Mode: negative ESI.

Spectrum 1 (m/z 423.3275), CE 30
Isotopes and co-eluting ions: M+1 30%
strong (>30%): 423.3268 [precursor]
medium (5-30%): 205.1598 [C14H21O-]
weak (<5%): 307.2024 350.2012 401.8312 402.9298
What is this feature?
Likely formula C29H44O2 ([M-H]-, ion C29H43O2-). Class: Benzene and substituted derivatives. It comes off at 7.8 min.
Possible structures for C29H44O2 [M-H]- (probability): CC(C)(C)c1cc(Cc2cc(C(C)(C)C)cc(C(C)(C)C)c2O)c(O)c(C(C)(C)C)c1, p=0.37 | CC(C)(C)CC(C)(C)c1ccc(O)c(Cc2cc(C(C)(C)CC(C)(C)C)ccc2O)c1, p=0.15 | CCC(C)c1cc(Cc2cc(C(C)CC)cc(C(C)(C)C)c2O)c(O)c(C(C)(C)C)c1, p=0.04 | CCCCCCCc1cc(C)cc(Cc2cc(C)cc(CCCCCCC)c2O)c1O, p=0.04 | other, p=0.40

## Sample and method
Organism: Helicoverpa armigera
MS platform: Thermo Fusion Tribrid Orbitrap
Sample: time: early response (0.5-6 h); treatment: artificial diet with rCanPI-7 protease inhibitor; method: negative mode; material: whole larvae; medium: artificial diet; chromatography: Reversed phase; ACQUITY UPLC HSS T3 (100 x 2.1mm,1.8um)
Dataset: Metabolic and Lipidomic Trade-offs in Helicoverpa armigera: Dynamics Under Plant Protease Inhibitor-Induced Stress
